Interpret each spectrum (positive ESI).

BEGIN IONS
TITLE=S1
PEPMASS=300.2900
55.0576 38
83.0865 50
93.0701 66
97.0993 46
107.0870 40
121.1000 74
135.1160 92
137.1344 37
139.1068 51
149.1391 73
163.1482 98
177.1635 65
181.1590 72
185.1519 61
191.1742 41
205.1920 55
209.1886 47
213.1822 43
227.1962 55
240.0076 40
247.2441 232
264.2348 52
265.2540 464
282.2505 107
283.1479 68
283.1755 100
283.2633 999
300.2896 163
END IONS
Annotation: Precursor loses NH3 to 283.2633, H2O + NH3 to 265.2540. Tentative formulas, best first: C18H38NO2+ (39% of fragment height). Top candidate: [M+H]+ of C18H37NO2. Assuming C18H38NO2+: peaks explained: 283.2633 C18H35O2+, 265.2540 C18H33O+, 163.1482 C12H19+, 135.1160 C10H15+, 93.0701 C7H9+, 83.0865 C6H11+. It comes off at 180 s.

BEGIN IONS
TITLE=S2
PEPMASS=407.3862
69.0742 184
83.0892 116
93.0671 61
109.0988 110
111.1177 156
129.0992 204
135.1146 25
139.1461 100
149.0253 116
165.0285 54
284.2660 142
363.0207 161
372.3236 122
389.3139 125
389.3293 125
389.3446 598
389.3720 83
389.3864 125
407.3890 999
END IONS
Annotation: Best ion formula, uncertain: C27H51O2+. May be an in-source fragment. It comes off at 180 s.

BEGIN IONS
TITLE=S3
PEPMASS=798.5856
149.0230 154 C8H5O3+
167.0337 52 C8H7O4+
261.1481 29
279.1586 71 C16H23O4+
391.2840 999 C24H39O4+
408.3109 52 C24H42NO4+
798.5801 280 C48H80NO8+ precursor
END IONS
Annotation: Likely formula C24H38O4 ([2M+NH4]+, ion C48H80NO8+). Class: Benzene and substituted derivatives. Another ion of the same compound would help confirm this. It comes off at 185 s.

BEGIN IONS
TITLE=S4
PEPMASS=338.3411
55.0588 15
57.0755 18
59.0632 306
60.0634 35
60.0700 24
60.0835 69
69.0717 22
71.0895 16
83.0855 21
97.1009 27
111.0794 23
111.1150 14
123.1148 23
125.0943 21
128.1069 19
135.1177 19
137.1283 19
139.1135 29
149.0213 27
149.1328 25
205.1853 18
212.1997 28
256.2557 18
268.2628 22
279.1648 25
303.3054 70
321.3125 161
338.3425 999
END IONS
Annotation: The ion is C22H44NO+. It comes off at 201 s.

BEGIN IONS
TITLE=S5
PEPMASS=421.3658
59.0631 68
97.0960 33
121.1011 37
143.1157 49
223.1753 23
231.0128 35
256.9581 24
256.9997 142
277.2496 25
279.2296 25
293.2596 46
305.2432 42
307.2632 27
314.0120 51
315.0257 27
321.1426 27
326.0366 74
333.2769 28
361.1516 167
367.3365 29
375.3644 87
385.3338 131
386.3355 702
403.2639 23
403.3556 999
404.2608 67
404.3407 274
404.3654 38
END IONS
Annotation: Precursor loses NH3 to 404.3407, H2O to 403.3556. It comes off at 209 s.

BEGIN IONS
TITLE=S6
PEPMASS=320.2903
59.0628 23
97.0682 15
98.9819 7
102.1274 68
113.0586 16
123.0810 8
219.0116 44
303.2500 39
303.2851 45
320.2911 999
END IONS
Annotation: By mass alone: 102.1274 C6H16N+. It comes off at 219 s.

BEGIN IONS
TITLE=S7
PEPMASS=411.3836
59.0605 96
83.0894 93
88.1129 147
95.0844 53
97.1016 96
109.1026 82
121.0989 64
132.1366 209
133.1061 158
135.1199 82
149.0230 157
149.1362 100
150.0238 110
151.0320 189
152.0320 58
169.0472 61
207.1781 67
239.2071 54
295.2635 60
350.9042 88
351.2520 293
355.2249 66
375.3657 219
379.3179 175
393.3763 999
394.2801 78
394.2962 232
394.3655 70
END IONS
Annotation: By mass alone: 97.1016 C7H13+, 88.1129 C5H14N+, 59.0605 C2H7N2+. It comes off at 219 s.

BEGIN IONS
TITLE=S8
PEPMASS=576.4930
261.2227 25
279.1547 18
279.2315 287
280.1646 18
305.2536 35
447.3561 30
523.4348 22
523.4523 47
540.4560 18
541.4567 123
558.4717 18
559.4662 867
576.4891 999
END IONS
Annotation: Precursor loses NH3 to 559.4662, H2O + NH3 to 541.4567. Tentative formulas, best first: C31H66N3O6+ (75% of fragment height). It comes off at 223 s.

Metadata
Organism: Homo sapiens
Method: reversed-phase LC-MS positive mode QTOF
Neuropathy: absent
Clinical group: diabetic
Material: plasma
Project: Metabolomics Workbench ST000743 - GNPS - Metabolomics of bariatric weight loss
